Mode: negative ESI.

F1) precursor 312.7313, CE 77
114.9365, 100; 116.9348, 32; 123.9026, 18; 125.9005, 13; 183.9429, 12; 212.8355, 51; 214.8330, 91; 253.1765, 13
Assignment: Likely inorganic or metal-containing ion. Eluted at 13.5 min.

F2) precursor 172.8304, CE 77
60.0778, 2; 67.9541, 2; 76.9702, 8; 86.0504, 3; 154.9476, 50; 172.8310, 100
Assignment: Likely inorganic or metal-containing ion. Eluted at 13.5 min.

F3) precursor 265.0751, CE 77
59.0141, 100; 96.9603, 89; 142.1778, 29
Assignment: Tentative composition C10H17O6S-. This scan alone may not settle the call. Eluted at 13.5 min.
Peaks: 96.9603 HO4S- loss of C10H16O2; 59.0141 C2H3O2-

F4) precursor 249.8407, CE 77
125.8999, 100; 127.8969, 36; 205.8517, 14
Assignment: Likely inorganic or metal-containing ion. Eluted at 13.5 min.

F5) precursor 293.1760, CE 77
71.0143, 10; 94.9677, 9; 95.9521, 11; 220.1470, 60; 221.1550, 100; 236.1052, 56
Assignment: Ranked ion formulas (unconfirmed): C17H25O4- 0.80. Under C17H25O4-: fragments: 221.1550 C14H21O2-, 71.0143 C3H3O2-. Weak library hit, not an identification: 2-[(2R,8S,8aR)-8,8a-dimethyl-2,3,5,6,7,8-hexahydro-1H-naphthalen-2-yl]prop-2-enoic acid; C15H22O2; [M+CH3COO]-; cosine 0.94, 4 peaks. Eluted at 13.5 min.

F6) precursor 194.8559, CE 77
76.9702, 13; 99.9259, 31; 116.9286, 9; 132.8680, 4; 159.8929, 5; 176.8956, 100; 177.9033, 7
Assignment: Likely inorganic or metal-containing ion. The spectrum may be mixed. Eluted at 13.5 min.

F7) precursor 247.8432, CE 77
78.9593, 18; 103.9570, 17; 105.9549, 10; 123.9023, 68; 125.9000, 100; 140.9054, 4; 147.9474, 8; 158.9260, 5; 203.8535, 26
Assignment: Likely inorganic or metal-containing ion. Eluted at 13.5 min.

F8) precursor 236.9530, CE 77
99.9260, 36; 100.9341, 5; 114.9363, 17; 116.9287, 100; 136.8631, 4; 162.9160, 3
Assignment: Likely inorganic or metal-containing ion. This scan alone may not settle the call. Eluted at 13.6 min.

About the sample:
Instrument: Thermo Orbitrap Exploris 240
Run type: blank
Sample: material: Bacterial cells
Study: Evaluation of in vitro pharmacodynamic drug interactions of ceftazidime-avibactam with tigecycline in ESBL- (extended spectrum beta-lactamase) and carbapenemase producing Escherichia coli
